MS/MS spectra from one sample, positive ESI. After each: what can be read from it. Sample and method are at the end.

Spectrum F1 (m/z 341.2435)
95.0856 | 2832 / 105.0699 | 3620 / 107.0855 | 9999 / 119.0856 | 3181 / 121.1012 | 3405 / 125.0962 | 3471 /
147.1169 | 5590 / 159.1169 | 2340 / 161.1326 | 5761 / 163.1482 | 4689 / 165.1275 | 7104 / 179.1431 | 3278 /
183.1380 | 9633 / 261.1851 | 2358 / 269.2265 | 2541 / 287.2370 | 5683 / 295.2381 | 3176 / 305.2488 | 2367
Neutral losses: CH2O2 to 295.2381. Fragment formulas: 183.1380 C11H19O2+, 165.1275 C11H17O+, 161.1326 C12H17+, 107.0855 C8H11+. Ion formula probably C18H33N2O4+. Eluted at 6.5 min.

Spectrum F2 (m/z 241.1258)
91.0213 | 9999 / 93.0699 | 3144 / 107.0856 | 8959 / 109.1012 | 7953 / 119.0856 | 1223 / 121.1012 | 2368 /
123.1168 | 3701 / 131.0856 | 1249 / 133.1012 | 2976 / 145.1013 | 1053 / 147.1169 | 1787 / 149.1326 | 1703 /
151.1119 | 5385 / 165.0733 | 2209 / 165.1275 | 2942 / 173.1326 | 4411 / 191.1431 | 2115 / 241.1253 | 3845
Fragments: 107.0856 C8H11+, 91.0213 C3H7OS+. Ion formula probably C13H21O2S+. Eluted at 6.5 min.

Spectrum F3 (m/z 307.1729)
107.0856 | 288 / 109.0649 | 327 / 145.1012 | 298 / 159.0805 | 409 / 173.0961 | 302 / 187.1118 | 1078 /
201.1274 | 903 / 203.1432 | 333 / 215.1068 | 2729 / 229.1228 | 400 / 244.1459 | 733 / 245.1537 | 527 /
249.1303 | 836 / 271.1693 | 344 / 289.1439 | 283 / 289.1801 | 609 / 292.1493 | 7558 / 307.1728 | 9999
Assigned ions: 249.1303 C15H21OS+, 215.1068 C14H15O2+, 201.1274 C14H17O+, 187.1118 C13H15O+. Ion formula probably C18H27O2S+. Eluted at 6.6 min.

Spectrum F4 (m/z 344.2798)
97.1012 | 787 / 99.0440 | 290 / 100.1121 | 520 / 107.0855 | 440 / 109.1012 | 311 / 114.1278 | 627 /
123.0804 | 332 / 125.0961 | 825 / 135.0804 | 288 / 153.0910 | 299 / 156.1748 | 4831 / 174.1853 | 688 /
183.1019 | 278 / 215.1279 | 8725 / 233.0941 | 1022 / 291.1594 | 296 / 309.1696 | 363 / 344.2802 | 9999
Assigned ions: 215.1279 C11H19O4+, 156.1748 C10H22N+. Ion formula probably C19H38NO4+. Eluted at 6.6 min.

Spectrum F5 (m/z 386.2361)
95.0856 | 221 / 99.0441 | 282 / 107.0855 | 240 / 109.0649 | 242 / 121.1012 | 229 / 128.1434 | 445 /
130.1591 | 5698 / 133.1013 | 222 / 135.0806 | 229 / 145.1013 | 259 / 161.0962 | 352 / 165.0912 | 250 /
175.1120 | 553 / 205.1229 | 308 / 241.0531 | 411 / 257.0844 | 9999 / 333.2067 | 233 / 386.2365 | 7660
Ranked ion formulas (unconfirmed): C20H36NO4S+ (score 0.80, explains 89%); C23H33ClN3+ (score 0.13, explains 73%). Top candidate: [M+H]+ of C20H35NO4S. If C20H36NO4S+: fragment formulas: 257.0844 C12H17O4S+, 175.1120 C12H15O+, 130.1591 C8H20N+, 128.1434 C8H18N+. Eluted at 6.6 min.

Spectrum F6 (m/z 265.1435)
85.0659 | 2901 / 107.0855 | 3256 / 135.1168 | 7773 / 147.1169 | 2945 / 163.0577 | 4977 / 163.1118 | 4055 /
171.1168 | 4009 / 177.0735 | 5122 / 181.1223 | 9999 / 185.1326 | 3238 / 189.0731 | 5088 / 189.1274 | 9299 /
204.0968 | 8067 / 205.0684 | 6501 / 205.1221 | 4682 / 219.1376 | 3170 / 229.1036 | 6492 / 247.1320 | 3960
Neutral losses: H2O to 247.1320, CH2O2 to 219.1376, C2H4O2 to 205.1221. Fragment formulas: 189.1274 C13H17O+, 181.1223 C11H17O2+. Likely formula C15H20O4 ([M+H]+, ion C15H21O4+). Eluted at 6.7 min.

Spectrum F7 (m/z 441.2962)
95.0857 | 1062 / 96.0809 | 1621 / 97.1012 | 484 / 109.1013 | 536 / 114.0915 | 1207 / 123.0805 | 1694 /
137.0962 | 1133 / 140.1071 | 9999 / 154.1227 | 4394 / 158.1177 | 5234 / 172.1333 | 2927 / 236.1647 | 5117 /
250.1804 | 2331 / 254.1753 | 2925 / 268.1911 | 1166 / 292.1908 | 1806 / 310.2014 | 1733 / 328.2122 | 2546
Ion formula probably C23H41N2O6+. This scan alone may not settle the call. Eluted at 7.0 min.

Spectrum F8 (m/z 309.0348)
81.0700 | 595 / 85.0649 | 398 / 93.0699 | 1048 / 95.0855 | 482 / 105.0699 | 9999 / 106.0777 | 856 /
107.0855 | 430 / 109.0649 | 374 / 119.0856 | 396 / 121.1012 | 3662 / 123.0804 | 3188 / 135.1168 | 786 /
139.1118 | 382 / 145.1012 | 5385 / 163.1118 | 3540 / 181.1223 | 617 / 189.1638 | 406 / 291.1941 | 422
By mass alone: 105.0699 C8H9+, 93.0699 C7H9+, 81.0700 C6H9+. Ranked ion formulas (unconfirmed): C12H14BrN4O+ (score 0.38, explains 72%); C15H14ClO3S+ (score 0.09, explains 72%). Eluted at 7.0 min.

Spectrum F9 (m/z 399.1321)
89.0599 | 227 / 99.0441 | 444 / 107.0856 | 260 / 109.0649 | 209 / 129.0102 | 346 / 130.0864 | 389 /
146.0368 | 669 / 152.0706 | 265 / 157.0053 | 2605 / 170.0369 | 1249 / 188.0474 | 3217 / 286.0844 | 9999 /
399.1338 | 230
Ranked ion formulas (unconfirmed): C18H24ClN2O6+ (score 0.18, explains 100%). Eluted at 7.1 min.

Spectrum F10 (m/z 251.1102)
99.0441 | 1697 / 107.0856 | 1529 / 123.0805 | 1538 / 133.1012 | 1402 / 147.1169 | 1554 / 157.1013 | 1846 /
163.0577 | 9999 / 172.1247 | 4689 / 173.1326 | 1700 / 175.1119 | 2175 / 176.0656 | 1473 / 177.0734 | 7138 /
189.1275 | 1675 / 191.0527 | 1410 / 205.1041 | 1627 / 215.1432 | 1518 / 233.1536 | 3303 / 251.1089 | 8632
Neutral losses: CH2O2 to 205.1041. Peaks explained: 177.0734 C11H13S+, 163.0577 C10H11S+. Likely formula C14H18O2S ([M+H]+, ion C14H19O2S+). Eluted at 7.1 min.

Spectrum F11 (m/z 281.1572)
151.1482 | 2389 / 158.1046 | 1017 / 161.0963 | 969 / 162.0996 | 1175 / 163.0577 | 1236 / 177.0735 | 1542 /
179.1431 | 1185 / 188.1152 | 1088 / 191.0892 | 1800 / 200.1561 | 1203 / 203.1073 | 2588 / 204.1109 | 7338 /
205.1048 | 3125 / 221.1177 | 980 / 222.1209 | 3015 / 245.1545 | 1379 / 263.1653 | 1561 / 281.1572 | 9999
By mass alone: 151.1482 C11H19+. Eluted at 7.2 min.

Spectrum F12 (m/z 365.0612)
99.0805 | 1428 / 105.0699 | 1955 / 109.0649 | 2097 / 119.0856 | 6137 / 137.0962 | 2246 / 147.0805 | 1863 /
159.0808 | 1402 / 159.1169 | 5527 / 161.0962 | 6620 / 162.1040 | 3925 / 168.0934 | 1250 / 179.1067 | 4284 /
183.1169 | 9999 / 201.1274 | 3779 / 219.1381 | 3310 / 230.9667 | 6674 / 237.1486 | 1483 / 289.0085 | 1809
By mass alone: 159.1169 C12H15+, 137.0962 C9H13O+, 119.0856 C9H11+, 109.0649 C7H9O+, 105.0699 C8H9+. Eluted at 7.3 min.

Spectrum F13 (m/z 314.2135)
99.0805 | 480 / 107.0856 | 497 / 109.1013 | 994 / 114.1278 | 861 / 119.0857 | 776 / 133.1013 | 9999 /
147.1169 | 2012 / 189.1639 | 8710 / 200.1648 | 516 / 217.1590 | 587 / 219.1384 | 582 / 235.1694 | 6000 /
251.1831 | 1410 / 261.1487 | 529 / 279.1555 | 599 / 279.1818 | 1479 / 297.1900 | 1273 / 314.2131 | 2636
By mass alone: 133.1013 C10H13+, 119.0857 C9H11+, 114.1278 C7H16N+, 109.1013 C8H13+. Eluted at 7.4 min.

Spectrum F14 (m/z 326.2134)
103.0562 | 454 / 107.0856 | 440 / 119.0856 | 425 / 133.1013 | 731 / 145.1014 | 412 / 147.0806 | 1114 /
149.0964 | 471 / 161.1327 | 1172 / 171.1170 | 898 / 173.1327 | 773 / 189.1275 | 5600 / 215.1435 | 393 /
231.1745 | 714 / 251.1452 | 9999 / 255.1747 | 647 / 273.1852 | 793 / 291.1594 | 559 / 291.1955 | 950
By mass alone: 173.1327 C13H17+, 171.1170 C13H15+, 161.1327 C12H17+, 133.1013 C10H13+. Eluted at 7.6 min.

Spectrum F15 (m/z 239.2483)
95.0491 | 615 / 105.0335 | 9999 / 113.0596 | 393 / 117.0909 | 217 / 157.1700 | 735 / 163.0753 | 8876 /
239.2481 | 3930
By mass alone: 157.1700 C9H21N2+. Eluted at 7.6 min.

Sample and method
Source given for the study: environmental samples
MS platform: Q Exactive
Study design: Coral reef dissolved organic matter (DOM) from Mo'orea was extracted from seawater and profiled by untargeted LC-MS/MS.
Method: Q Exactive LC-MS/MS, PPL extract
Setting: coral reef, Mo'orea
Material: seawater DOM (PPL extract)
Dataset: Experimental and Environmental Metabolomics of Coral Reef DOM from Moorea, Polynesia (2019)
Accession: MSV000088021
